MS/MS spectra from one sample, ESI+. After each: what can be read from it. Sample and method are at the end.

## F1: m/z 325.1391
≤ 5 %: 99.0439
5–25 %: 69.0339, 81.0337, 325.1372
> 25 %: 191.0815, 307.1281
Likely Quinoxalinedione + 2Methyl +, Cc1cc2[nH]c(=O)c(=O)n(CC(O)C(O)C(O)CO)c2cc1C (C15H20N2O6, [M+H]+). Likely class: Diazanaphthalenes. RT = 1.8 min.
Chance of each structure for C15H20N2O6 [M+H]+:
  Quinoxalinedione + 2Methyl +, Cc1cc2[nH]c(=O)c(=O)n(CC(O)C(O)C(O)CO)c2cc1C: 0.83
  not listed: 0.17
Fragment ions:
  69.0339: C4H5O+
  81.0337: C5H5O+
  99.0439: C5H7O2+
  191.0815: C10H11N2O2+ (piece *n1c(=O)c(=O)[nH]c2cc(C)c(C)cc21)
  307.1281: C15H19N2O5+ (loss of H2O)
  325.1372: C15H21N2O6+ precursor

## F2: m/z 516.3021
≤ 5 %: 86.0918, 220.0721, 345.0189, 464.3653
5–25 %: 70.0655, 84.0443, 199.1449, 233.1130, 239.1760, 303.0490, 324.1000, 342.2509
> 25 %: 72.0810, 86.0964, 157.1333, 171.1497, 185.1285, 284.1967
C23H42N5O8+; most likely C23H41N5O8 as [M+H]+. No structure assigned. A better scan would help confirm this. RT = 1.8 min.
Fragment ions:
  70.0655: C4H8N+
  72.0810: C4H10N+
  84.0443: C4H6NO+
  86.0964: C5H12N+
  157.1333: C8H17N2O+
  171.1497: C9H19N2O+
  185.1285: C9H17N2O2+
  199.1449: C10H19N2O2+
  220.0721: C10H10N3O3+
  233.1130: C9H17N2O5+
  239.1760: C13H23N2O2+
  284.1967: C14H26N3O3+
  342.2509: C16H32N5O3+ (loss of C7H10O5)

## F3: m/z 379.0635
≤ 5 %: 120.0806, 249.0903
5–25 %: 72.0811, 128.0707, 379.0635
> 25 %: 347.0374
Best ion formula, uncertain: C15H16NaO10+. This ion alone may not settle the call. RT = 1.9 min.
Fragment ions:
  347.0374: C14H12NaO9+ (loss of CH4O)
  379.0635: C15H16NaO10+ precursor

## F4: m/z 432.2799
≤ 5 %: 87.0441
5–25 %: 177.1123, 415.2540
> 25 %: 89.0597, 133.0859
Likely Nonaethylene glycol, OCCOCCOCCOCCOCCOCCOCCOCCOCCO (C18H38O10, [M+NH4]+). Likely class: Organooxygen compounds. RT = 1.9 min.
Chance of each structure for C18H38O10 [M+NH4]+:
  Nonaethylene glycol, OCCOCCOCCOCCOCCOCCOCCOCCOCCO: 0.88
  not listed: 0.12
Fragment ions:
  87.0441: C4H7O2+
  89.0597: C4H9O2+ (piece *CCOCCO)
  133.0859: C6H13O3+ (piece *CCOCCOCCO)
  177.1123: C8H17O4+ (piece *CCOCCOCCOCCO)
  415.2540: C18H39O10+ (loss of NH3)

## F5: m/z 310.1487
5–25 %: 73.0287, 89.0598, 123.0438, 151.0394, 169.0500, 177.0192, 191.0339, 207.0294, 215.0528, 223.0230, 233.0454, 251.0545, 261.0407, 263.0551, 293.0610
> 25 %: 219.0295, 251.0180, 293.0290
Small ions: 89.0598 C4H9O2+, 73.0287 C3H5O2+. RT = 1.9 min

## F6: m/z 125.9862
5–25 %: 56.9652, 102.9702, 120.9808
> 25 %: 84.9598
Likely calcium adduct ion: CaC3H4NO2+. RT = 1.9 min

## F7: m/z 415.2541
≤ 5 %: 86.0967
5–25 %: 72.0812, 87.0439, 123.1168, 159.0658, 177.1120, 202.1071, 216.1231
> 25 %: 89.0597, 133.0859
Likely Nonaethylene glycol, OCCOCCOCCOCCOCCOCCOCCOCCOCCO (C18H38O10, [M+H]+). RT = 1.9 min.
Chance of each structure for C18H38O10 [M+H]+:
  Nonaethylene glycol, OCCOCCOCCOCCOCCOCCOCCOCCOCCO: 0.73
  not listed: 0.27
Fragment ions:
  87.0439: C4H7O2+
  89.0597: C4H9O2+ (piece *CCOCCO)
  123.1168: C9H15+
  133.0859: C6H13O3+ (piece *CCOCCOCCO)
  159.0658: C7H11O4+
  177.1120: C8H17O4+ (piece *CCOCCOCCOCCO)

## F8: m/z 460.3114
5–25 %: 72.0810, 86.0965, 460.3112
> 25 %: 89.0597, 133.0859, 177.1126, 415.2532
Best ion formula, uncertain: C20H46NO10+. Likely class: Organooxygen compounds. RT = 1.9 min.
Fragment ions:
  89.0597: C4H9O2+
  133.0859: C6H13O3+
  177.1126: C8H17O4+
  415.2532: C18H39O10+ (loss of C2H7N)
  460.3112: C20H46NO10+ precursor

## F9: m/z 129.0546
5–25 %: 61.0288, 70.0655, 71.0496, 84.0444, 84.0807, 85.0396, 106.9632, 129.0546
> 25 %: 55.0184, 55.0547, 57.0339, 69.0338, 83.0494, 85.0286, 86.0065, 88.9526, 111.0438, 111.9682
Precursor loses H2O to 111.0438, CH2O2 to 83.0494, C2H4O2 to 69.0338, C2H2O3 to 55.0547. Small ions: 85.0396 C3H5N2O+, 85.0286 C4H5O2+, 84.0444 C4H6NO+, 83.0494 C5H7O+, 71.0496 C4H7O+, 69.0338 C4H5O+, 61.0288 C2H5O2+, 57.0339 C3H5O+, 55.0547 C4H7+, 55.0184 C3H3O+. Often a marker: 84.0444 (glutamate or glutamine fragment); isomers are possible. RT = 1.9 min

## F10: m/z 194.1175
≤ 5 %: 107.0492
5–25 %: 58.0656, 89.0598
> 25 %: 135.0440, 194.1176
C11H16NO2+; most likely C11H16NO2 as [M]+. No structure assigned. RT = 1.9 min.
Chance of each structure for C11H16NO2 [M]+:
  (4-carboxyphenyl)methyl-trimethylazanium, C[N+](C)(C)Cc1ccc(C(=O)O)cc1: 0.57
  (3-carboxyphenyl)methyl-trimethylazanium, C[N+](C)(C)Cc1cccc(C(=O)O)c1: 0.06
  not listed: 0.37
Fragment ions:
  58.0656: C3H8N+ (loss of C8H8O2)
  107.0492: C7H7O+ (loss of C4H9NO)
  135.0440: C8H7O2+ (loss of C3H9N)
  194.1176: C11H16NO2+ precursor

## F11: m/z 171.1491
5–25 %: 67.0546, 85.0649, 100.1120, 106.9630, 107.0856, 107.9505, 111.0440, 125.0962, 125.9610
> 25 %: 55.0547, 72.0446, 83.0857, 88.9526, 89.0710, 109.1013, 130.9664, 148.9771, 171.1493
Best ion formula, uncertain: C9H19N2O+. RT = 1.9 min

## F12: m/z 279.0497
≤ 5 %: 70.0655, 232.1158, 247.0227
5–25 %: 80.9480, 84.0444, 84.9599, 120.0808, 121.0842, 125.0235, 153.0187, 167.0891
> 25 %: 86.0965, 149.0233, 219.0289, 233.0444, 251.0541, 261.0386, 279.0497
Precursor loses H2O to 261.0386, CO to 251.0541, CH2O2 to 233.0444, C2H4O2 to 219.0289. Small ions: 125.0235 C6H5O3+, 84.0444 C4H6NO+. RT = 1.9 min

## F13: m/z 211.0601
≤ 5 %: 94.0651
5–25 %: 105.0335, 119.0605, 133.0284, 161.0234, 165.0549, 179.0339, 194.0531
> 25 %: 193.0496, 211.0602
Tentatively Hydroxyferulic acid, COc1cc(C=CC(=O)O)cc(O)c1O or a related isomer (C10H10O5, [M+H]+). Likely class: Cinnamic acids and derivatives. RT = 1.9 min.
Chance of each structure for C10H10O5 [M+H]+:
  Hydroxyferulic acid, COc1cc(C=CC(=O)O)cc(O)c1O: 0.10
  not listed: 0.90
Fragment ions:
  105.0335: C7H5O+ (loss of C3H6O4)
  133.0284: C8H5O2+ (loss of C2H6O3)
  161.0234: C9H5O3+ (loss of CH6O2)
  165.0549: C9H9O3+ (loss of CH2O2)
  179.0339: C9H7O4+ (loss of CH4O)
  193.0496: C10H9O4+ (loss of H2O)
  211.0602: C10H11O5+ precursor

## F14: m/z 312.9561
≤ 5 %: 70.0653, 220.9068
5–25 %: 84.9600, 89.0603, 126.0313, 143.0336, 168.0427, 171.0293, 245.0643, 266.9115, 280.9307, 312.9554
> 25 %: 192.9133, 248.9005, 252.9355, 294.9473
Reads as inorganic or metal-containing ion. RT = 1.9 min

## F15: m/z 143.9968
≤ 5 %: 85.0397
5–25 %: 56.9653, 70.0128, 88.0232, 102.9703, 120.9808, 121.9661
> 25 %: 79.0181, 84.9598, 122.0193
Reads as inorganic or metal-containing ion. A better scan would help confirm this. RT = 2.0 min

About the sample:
Source given for the study: environmental samples
Acquired on: Q Exactive
Preparation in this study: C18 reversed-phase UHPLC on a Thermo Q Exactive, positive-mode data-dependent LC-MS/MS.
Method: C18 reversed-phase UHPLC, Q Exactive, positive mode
Study: EMP 500 Metabolomics
Keywords: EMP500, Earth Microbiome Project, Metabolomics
